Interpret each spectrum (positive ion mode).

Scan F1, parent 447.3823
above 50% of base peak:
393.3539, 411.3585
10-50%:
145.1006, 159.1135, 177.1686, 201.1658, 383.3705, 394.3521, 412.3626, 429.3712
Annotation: Tentative composition C29H51O3+. Retention time: 509 s.

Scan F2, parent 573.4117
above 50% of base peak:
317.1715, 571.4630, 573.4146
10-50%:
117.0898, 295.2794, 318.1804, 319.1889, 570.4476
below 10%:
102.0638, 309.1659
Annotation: Tentative composition C33H58NaO6+. (p = 0.60). Retention time: 510 s.
Annotated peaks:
  309.1659 C15H26NaO5+
  317.1715 C17H26NaO4+
  318.1804 C17H27NaO4+•
  573.4146 C33H58NaO6+ precursor

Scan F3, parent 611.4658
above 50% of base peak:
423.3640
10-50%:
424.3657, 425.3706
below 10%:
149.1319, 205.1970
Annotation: Tentative composition C39H63O5+. A better scan would help confirm this. Retention time: 512 s.

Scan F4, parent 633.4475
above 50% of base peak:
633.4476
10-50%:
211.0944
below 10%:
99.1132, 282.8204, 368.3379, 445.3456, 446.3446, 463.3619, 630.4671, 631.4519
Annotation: Tentative composition C39H62NaO5+. This ion alone may not settle the call. Retention time: 512 s.

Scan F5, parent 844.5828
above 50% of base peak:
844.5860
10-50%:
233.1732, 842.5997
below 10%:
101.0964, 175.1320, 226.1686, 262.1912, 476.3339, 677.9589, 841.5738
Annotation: Tentative composition C47H84NNaO8P+. Retention time: 517 s.
Annotated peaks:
  101.0964 C6H13O+
  175.1320 C9H19O3+
  233.1732 C12H25O4+
  262.1912 C17H26O2+•
  476.3339 C26H47NNaO5+
  844.5860 C47H84NNaO8P+ precursor

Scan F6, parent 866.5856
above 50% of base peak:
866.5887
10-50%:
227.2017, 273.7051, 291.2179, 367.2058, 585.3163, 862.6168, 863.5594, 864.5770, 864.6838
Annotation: Tentative composition C48H85NO10P+. A better scan would help confirm this. Retention time: 517 s.

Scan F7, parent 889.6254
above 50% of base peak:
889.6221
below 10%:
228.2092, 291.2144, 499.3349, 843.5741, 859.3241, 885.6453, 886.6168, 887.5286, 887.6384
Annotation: Tentative composition C46H90NaO14+. A better scan would help confirm this. Retention time: 518 s.

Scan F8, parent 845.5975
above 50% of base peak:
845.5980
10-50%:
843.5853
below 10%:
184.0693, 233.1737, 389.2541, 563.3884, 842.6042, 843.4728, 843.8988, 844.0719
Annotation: Tentative composition C44H86NaO13+. A better scan would help confirm this. Retention time: 520 s.

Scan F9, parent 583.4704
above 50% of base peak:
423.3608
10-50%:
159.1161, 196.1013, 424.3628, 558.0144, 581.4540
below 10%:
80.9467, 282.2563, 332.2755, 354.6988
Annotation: Tentative composition C38H63O4+. A better scan would help confirm this. (p = 0.73). Retention time: 521 s.
Annotated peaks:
  159.1161 C12H15+
  423.3608 C30H47O+ (C8H16O3 lost)

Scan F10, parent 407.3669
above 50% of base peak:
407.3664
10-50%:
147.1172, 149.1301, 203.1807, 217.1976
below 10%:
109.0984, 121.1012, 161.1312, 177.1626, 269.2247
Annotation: Tentative composition C30H47+. Retention time: 525 s.

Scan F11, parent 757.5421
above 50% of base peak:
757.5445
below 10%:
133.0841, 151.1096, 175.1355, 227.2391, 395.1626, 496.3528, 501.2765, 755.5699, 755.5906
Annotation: Tentative composition C40H78NaO11+. This ion alone may not settle the call. Retention time: 525 s.

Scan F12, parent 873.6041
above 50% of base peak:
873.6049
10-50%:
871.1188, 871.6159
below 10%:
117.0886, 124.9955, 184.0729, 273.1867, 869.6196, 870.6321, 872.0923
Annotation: Formula: undetermined. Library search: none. Retention time: 528 s.

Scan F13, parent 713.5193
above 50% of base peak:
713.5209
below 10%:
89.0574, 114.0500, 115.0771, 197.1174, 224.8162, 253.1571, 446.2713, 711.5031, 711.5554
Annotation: Tentative composition C40H73O10+. Retention time: 529 s.

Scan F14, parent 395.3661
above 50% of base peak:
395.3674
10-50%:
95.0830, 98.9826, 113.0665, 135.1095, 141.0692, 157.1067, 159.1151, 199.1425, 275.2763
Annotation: Tentative composition C29H47+. A better scan would help confirm this. Some main peaks are unassigned, so the spectrum may be mixed. Retention time: 535 s.

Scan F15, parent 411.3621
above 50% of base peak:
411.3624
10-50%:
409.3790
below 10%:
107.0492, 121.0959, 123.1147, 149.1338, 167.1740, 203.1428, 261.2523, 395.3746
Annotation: Tentative composition C29H47O+. A better scan would help confirm this. Retention time: 539 s.
